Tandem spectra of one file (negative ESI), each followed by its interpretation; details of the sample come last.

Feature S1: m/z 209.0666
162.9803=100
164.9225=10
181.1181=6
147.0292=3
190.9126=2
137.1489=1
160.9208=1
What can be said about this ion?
Ion formula probably C7H13O7-. Much of the strong signal is not assigned to this ion. RT = 451 s CE 35.

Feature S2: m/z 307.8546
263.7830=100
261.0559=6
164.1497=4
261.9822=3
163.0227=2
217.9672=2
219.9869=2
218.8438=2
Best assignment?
Likely inorganic or metal-containing ion. (p = 0.65). RT = 479 s CE 35.

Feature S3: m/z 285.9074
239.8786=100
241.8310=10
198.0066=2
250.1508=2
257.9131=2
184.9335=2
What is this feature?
Likely inorganic or metal-containing ion. (p = 0.65). RT = 540 s CE 35.

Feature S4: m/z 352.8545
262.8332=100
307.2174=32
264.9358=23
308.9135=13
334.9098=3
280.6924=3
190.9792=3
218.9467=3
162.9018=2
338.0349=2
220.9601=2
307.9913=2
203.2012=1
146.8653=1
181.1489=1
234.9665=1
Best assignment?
Likely inorganic or metal-containing ion. (p = 0.65). RT = 548 s CE 35.

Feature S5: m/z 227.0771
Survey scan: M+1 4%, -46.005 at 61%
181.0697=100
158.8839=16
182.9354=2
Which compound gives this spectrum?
Ion formula probably C7H15O8-. RT = 552 s CE 35.

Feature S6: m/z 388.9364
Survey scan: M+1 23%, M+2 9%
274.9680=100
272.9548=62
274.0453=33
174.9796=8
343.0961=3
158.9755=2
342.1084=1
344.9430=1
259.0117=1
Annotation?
Likely inorganic or metal-containing ion. (p = 0.65). RT = 620 s CE 35.

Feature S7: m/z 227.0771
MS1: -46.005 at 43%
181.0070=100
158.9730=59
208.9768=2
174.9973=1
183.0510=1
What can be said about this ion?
Ion formula C7H15O8-; adduct and structure open. A better scan would help confirm this. Much of the strong signal is not assigned to this ion. RT = 631 s CE 35.

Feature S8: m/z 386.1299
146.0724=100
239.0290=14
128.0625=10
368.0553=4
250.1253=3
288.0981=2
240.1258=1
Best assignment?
Candidate ion formulas, none certain: C16H25N3O4PS- 0.11. RT = 722 s CE 35.

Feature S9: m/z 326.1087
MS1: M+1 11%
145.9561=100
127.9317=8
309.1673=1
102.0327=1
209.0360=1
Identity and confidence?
Candidate ion formulas, none certain: C12H24NO5S2- 0.12. RT = 724 s CE 35.

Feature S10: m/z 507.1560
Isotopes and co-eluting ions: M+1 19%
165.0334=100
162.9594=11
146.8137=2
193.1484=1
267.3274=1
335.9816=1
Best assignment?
Candidate ion formulas, none certain: C22H29N4O6P2- 0.32. RT = 760 s CE 35.

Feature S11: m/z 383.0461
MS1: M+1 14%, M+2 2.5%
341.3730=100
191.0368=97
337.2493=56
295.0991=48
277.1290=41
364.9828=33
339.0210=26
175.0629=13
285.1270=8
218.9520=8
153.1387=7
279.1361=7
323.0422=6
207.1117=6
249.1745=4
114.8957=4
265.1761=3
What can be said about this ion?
Ion formula probably C12H15O14-. This ion alone may not settle the call. Much of the strong signal is not assigned to this ion. RT = 924 s CE 35.

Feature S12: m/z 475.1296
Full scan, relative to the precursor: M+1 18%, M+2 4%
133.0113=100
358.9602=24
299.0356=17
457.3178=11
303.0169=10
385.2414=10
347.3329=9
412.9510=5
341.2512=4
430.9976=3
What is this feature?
Candidate ion formulas, none certain: C21H23N4O7S- 0.10. RT = 985 s CE 35.

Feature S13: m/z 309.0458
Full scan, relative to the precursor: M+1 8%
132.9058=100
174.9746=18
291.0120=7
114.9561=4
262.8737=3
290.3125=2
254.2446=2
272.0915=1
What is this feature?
Likely inorganic or metal-containing ion. (p = 0.65). RT = 1034 s CE 35.

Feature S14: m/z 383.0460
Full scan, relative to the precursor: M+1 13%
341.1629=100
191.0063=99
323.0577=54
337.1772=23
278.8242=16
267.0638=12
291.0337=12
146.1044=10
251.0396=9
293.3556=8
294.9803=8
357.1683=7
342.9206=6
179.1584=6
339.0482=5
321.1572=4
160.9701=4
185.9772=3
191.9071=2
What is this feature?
Ion formula C12H15O14-; adduct and structure open. This ion alone may not settle the call. Much of the strong signal is not assigned to this ion. RT = 1215 s CE 35.

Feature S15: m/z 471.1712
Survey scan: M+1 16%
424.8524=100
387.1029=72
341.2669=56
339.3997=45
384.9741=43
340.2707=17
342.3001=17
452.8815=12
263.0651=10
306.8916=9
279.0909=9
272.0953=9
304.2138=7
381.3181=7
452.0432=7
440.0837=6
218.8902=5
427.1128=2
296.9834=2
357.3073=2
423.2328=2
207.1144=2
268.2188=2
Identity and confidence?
Ion formula probably C18H31O14-. A better scan would help confirm this. Much of the strong signal is not assigned to this ion. RT = 1285 s CE 35.

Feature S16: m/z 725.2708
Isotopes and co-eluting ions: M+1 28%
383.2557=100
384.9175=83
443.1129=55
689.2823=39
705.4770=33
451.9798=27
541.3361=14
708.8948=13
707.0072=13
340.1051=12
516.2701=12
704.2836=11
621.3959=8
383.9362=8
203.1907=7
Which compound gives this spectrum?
Candidate ion formulas, none certain: C25H50N4O16PS- 0.20. RT = 1308 s CE 35.

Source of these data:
Listed for the study as a whole: Petroselinum crispum, blank sample
Acquired on: LTQ-FT (Thermo Fisher Scientific)
Run details: tissue: shoot; cultivar: Paramount; organism: Petroselinum crispum
Study: LC-MS analysis of parsley
